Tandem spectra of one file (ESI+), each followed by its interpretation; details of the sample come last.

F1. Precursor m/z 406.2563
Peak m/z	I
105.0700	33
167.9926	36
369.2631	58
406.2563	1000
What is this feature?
Likely formula C21H37NO5 ([M+Na]+, ion C21H37NNaO5+). Another ion of the same compound would help confirm this. (p = 0.85). Retention time: 620 s.
Peak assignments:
  105.0700 = C8H9+
  369.2631 = C21H37O5+ loss of NNa
  406.2563 = C21H37NNaO5+ precursor

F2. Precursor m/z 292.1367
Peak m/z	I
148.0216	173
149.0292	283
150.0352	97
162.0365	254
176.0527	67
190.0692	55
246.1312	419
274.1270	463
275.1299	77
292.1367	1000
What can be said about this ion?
Likely formula C16H21NO2S ([M+H]+, ion C16H22NO2S+). Likely class: Benzothiazoles. (p = 0.97). Retention time: 624 s.
Peak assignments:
  148.0216 = C8H6NS+
  149.0292 = C8H7NS+•
  162.0365 = C9H8NS+
  176.0527 = C10H10NS+
  246.1312 = C15H20NS+ loss of CH2O2
  292.1367 = C16H22NO2S+ precursor
Candidates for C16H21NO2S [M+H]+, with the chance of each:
  O=C(O)CCCCCCCCc1nc2ccccc2s1 (in silico), p=0.22
  something else, p=0.78

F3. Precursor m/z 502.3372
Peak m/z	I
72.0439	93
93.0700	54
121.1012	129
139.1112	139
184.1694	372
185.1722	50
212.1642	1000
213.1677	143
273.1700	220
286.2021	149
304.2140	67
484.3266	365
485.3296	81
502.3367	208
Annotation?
Best ion formula, uncertain: C26H48NO8+. (p = 0.51). Retention time: 642 s.
Peak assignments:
  72.0439 = C3H6NO+
  93.0700 = C7H9+
  121.1012 = C9H13+
  139.1112 = C9H15O+
  184.1694 = C11H22NO+
  212.1642 = C12H22NO2+
  273.1700 = C14H25O5+
  484.3266 = C26H46NO7+ loss of H2O
  502.3367 = C26H48NO8+ precursor

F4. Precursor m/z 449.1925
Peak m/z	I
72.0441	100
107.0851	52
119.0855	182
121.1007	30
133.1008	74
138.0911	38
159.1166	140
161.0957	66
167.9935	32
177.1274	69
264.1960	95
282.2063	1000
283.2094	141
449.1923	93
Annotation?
Ranked ion formulas (unconfirmed): C23H33N2O3S2+ 0.53. If right, neutral C23H32N2O3S2, [M+H]+. Under C23H33N2O3S2+: fragment formulas: 282.2063 C16H28NO3+, 264.1960 C16H26NO2+, 177.1274 C12H17O+, 161.0957 C11H13O+, 159.1166 C12H15+, 133.1008 C10H13+, 119.0855 C9H11+, 107.0851 C8H11+, 72.0441 C3H6NO+. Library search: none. Retention time: 643 s.

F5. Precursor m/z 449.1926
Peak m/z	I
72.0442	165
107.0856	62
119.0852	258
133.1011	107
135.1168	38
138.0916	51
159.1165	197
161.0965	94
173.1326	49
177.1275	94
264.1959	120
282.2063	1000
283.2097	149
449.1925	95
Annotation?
Small ions: 159.1165 C12H15+, 138.0916 C8H12NO+, 133.1011 C10H13+, 119.0852 C9H11+, 107.0856 C8H11+, 72.0442 C3H6NO+. No formula scored well. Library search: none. Retention time: 644 s.

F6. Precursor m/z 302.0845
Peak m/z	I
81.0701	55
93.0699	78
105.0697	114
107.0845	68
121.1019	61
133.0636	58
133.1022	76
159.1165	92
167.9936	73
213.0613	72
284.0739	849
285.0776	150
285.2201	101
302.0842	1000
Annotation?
Mass differences fit H2O to 284.0739. Small ions: 159.1165 C12H15+, 105.0697 C8H9+, 93.0699 C7H9+, 81.0701 C6H9+. No formula scored well. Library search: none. Retention time: 654 s.

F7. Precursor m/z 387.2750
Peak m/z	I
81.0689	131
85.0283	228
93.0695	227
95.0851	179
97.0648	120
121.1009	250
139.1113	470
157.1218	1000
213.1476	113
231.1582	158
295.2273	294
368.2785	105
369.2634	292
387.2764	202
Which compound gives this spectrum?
Mass differences fit H2O to 369.2634. Ranked ion formulas (unconfirmed): C21H39O6+ 0.75; C22H35N4O2+ 0.25. If right, neutral C21H38O6, [M+H]+. Under C21H39O6+: fragment formulas: 369.2634 C21H37O5+, 295.2273 C18H31O3+, 231.1582 C12H23O4+, 213.1476 C12H21O3+, 157.1218 C9H17O2+, 139.1113 C9H15O+, 121.1009 C9H13+, 97.0648 C6H9O+, 95.0851 C7H11+, 93.0695 C7H9+, 85.0283 C4H5O2+, 81.0689 C6H9+. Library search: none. Retention time: 655 s.

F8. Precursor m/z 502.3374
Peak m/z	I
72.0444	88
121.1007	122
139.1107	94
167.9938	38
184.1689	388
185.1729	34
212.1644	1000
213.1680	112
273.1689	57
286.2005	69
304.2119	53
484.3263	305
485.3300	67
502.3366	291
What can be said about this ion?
Best ion formula, uncertain: C26H48NO8+. (p = 0.51). Retention time: 657 s.
Peak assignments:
  72.0444 = C3H6NO+
  121.1007 = C9H13+
  139.1107 = C9H15O+
  184.1689 = C11H22NO+
  212.1644 = C12H22NO2+
  273.1689 = C14H25O5+
  286.2005 = C15H28NO4+
  304.2119 = C15H30NO5+
  484.3263 = C26H46NO7+ loss of H2O
  502.3366 = C26H48NO8+ precursor

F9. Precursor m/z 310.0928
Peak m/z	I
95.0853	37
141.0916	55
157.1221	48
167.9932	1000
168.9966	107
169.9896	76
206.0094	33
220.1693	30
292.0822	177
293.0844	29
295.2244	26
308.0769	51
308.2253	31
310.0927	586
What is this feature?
Mass differences fit H2O to 292.0822. Ranked ion formulas (unconfirmed): C15H20NO2S2+ 0.35. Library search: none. Retention time: 658 s.

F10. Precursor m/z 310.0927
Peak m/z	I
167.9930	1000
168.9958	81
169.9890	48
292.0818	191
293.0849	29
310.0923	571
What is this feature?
Mass differences fit H2O to 292.0818. Ranked ion formulas (unconfirmed): C14H16NO7+ 0.63; C15H20NO2S2+ 0.29. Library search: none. Retention time: 659 s.

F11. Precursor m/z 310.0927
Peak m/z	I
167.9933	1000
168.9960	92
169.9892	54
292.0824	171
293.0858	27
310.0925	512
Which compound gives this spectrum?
Mass differences fit H2O to 292.0824. Ranked ion formulas (unconfirmed): C15H20NO2S2+ 0.28. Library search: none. Retention time: 661 s.

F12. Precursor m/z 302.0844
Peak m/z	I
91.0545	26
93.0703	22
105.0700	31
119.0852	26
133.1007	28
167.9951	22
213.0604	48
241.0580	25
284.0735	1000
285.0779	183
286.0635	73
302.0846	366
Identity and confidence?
Mass differences fit H2O to 284.0735. Ranked ion formulas (unconfirmed): C10H17NNaO8+ 0.58; C16H16NO3S+ 0.41. If right, neutral C10H17NO8, [M+Na]+. Under C10H17NNaO8+: main product ions: 284.0735 C10H15NNaO7+, 213.0604 C6H13O8+. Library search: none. Retention time: 661 s.

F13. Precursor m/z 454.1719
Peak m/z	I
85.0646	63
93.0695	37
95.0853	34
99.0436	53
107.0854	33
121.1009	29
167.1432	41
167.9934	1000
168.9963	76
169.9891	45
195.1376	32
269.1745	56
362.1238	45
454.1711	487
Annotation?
Small ions: 99.0436 C5H7O2+, 85.0646 C5H9O+. No formula scored well. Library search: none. Retention time: 663 s.

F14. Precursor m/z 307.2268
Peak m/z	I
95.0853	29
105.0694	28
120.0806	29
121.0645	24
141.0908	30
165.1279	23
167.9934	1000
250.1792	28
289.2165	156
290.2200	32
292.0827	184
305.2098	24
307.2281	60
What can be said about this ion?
Likely formula C19H30O3 ([M+H]+, ion C19H31O3+). Much of the strong signal is not assigned to this ion. Retention time: 665 s.

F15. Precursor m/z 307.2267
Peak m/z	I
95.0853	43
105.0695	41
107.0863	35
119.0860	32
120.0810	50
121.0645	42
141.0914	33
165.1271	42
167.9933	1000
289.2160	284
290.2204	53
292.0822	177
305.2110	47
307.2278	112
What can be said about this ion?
Likely formula C19H30O3 ([M+H]+, ion C19H31O3+). Much of the strong signal is not assigned to this ion. Retention time: 666 s.

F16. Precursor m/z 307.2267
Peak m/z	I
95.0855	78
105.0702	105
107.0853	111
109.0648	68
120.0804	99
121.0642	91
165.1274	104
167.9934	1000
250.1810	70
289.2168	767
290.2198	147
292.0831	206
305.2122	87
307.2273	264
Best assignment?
Likely formula C19H30O3 ([M+H]+, ion C19H31O3+). Retention time: 667 s.

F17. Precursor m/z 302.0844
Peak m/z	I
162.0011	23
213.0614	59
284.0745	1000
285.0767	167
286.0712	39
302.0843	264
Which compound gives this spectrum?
Mass differences fit H2O to 284.0745. Ranked ion formulas (unconfirmed): C10H17NNaO8+ 0.70. If right, neutral C10H17NO8, [M+Na]+. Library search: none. Retention time: 667 s.

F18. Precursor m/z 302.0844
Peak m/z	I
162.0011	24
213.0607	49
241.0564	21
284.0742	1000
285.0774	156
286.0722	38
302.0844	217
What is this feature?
Mass differences fit H2O to 284.0742. Ranked ion formulas (unconfirmed): C10H17NNaO8+ 0.61; C16H16NO3S+ 0.38. If right, neutral C10H17NO8, [M+Na]+. Under C10H17NNaO8+: peaks explained: 284.0742 C10H15NNaO7+, 213.0607 C6H13O8+. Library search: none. Retention time: 669 s.

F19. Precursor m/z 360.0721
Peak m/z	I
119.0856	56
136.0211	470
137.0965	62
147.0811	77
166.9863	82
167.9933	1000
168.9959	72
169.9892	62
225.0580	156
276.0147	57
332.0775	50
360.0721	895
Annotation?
Likely formula C18H17NO3S2 ([M+H]+, ion C18H18NO3S2+). (p = 0.76). Retention time: 669 s.
Peak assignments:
  119.0856 = C9H11+
  136.0211 = C7H6NS+
  137.0965 = C9H13O+
  167.9933 = C7H6NS2+
  225.0580 = C11H13O3S+
  276.0147 = C13H10NO2S2+ loss of C5H8O
  332.0775 = C17H18NO2S2+ loss of CO
  360.0721 = C18H18NO3S2+ precursor

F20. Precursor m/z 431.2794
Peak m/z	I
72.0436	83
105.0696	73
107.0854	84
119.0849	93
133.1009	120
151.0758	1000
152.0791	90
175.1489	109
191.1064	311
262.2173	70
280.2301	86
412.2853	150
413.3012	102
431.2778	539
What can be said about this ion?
Small ions: 133.1009 C10H13+, 119.0849 C9H11+, 107.0854 C8H11+, 105.0696 C8H9+, 72.0436 C3H6NO+. No formula scored well. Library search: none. Retention time: 670 s.

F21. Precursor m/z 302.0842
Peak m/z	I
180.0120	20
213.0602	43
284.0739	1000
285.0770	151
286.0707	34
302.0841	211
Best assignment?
Mass differences fit H2O to 284.0739. Ranked ion formulas (unconfirmed): C16H16NO3S+ 0.67. If right, neutral C16H15NO3S, [M+H]+. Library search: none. Retention time: 671 s.

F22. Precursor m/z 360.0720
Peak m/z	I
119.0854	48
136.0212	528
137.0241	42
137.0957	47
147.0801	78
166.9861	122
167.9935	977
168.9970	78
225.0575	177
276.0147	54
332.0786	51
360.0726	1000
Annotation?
Likely formula C18H17NO3S2 ([M+H]+, ion C18H18NO3S2+). (p = 0.76). Retention time: 671 s.
Peak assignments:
  119.0854 = C9H11+
  136.0212 = C7H6NS+
  137.0957 = C9H13O+
  147.0801 = C10H11O+
  166.9861 = C7H5NS2+•
  167.9935 = C7H6NS2+
  225.0575 = C11H13O3S+
  276.0147 = C13H10NO2S2+ loss of C5H8O
  360.0726 = C18H18NO3S2+ precursor

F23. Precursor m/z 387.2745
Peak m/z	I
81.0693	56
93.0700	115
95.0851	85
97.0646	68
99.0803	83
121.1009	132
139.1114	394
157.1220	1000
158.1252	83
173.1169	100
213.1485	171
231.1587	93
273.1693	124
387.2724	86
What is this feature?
Ranked ion formulas (unconfirmed): C21H39O6+ 0.85; C22H35N4O2+ 0.14. If right, neutral C21H38O6, [M+H]+. Under C21H39O6+: assigned ions: 273.1693 C14H25O5+, 231.1587 C12H23O4+, 213.1485 C12H21O3+, 173.1169 C9H17O3+, 157.1220 C9H17O2+, 139.1114 C9H15O+, 121.1009 C9H13+, 99.0803 C6H11O+, 97.0646 C6H9O+, 95.0851 C7H11+, 93.0700 C7H9+, 81.0693 C6H9+. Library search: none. Retention time: 672 s.

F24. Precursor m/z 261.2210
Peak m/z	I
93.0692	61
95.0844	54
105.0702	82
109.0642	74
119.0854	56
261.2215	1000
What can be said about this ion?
Likely formula C18H28O ([M+H]+, ion C18H29O+). (p = 0.71). Retention time: 679 s.
Peak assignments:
  93.0692 = C7H9+
  95.0844 = C7H11+
  105.0702 = C8H9+
  109.0642 = C7H9O+
  119.0854 = C9H11+
  261.2215 = C18H29O+ precursor

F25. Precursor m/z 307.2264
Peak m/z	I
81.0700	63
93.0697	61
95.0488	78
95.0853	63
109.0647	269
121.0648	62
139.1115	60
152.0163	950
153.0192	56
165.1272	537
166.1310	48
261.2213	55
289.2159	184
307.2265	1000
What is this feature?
Ion formula C19H31O3+; adduct and structure open. (p = 1.00). Retention time: 680 s.
Peak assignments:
  81.0700 = C6H9+
  93.0697 = C7H9+
  95.0488 = C6H7O+
  95.0853 = C7H11+
  109.0647 = C7H9O+
  121.0648 = C8H9O+
  139.1115 = C9H15O+
  165.1272 = C11H17O+
  261.2213 = C18H29O+ loss of CH2O2
  289.2159 = C19H29O2+ loss of H2O
  307.2265 = C19H31O3+ precursor
Candidates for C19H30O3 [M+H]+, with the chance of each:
  9-(3-methyl-5-pentylfuran-2-yl)non-8-enoic acid, CCCCCc1cc(C)c(C=CCCCCCCC(=O)O)o1, p=0.17
  something else, p=0.83

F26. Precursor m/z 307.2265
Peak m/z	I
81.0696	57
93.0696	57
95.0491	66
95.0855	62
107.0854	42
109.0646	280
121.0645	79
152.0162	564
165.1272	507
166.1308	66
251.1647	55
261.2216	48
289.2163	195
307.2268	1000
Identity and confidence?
Ion formula C19H31O3+; adduct and structure open. (p = 1.00). Retention time: 681 s.
Peak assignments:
  81.0696 = C6H9+
  93.0696 = C7H9+
  95.0491 = C6H7O+
  95.0855 = C7H11+
  107.0854 = C8H11+
  109.0646 = C7H9O+
  121.0645 = C8H9O+
  165.1272 = C11H17O+
  261.2216 = C18H29O+ loss of CH2O2
  289.2163 = C19H29O2+ loss of H2O
  307.2268 = C19H31O3+ precursor
Candidates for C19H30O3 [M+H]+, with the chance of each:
  9-(3-methyl-5-pentylfuran-2-yl)non-8-enoic acid, CCCCCc1cc(C)c(C=CCCCCCCC(=O)O)o1, p=0.17
  something else, p=0.83

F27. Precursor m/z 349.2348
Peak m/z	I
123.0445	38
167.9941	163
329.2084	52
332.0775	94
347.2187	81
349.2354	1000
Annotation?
Ion formula C19H34NaO4+; adduct and structure open. Another ion of the same compound would help confirm this. Retention time: 699 s.

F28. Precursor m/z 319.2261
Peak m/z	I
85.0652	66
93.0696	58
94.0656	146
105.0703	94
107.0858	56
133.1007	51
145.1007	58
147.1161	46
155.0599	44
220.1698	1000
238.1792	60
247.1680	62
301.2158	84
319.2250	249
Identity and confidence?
Small ions: 145.1007 C11H13+, 133.1007 C10H13+, 107.0858 C8H11+, 93.0696 C7H9+, 85.0652 C5H9O+. No formula scored well. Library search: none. Retention time: 699 s.

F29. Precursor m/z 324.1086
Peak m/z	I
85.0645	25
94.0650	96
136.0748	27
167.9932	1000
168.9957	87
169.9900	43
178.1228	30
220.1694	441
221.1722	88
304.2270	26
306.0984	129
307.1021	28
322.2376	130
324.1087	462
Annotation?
Likely formula C16H21NO2S2 ([M+H]+, ion C16H22NO2S2+). A better scan would help confirm this. (p = 0.84). Retention time: 706 s.
Peak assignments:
  94.0650 = C6H8N+
  167.9932 = C7H6NS2+
  220.1694 = C14H22NO+
  306.0984 = C16H20NOS2+ loss of H2O
  324.1087 = C16H22NO2S2+ precursor
Candidates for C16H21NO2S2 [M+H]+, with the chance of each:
  O=C(O)CCCCCCCCSc1nc2ccccc2s1 (in silico), p=0.16
  something else, p=0.84

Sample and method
Organism or sample type: Burkholderia cenocepacia
MS platform: impact II
Method: positive mode, impact II
Medium: M9 minimal medium
Extract: C18 SPE
Strain: J2315
Study: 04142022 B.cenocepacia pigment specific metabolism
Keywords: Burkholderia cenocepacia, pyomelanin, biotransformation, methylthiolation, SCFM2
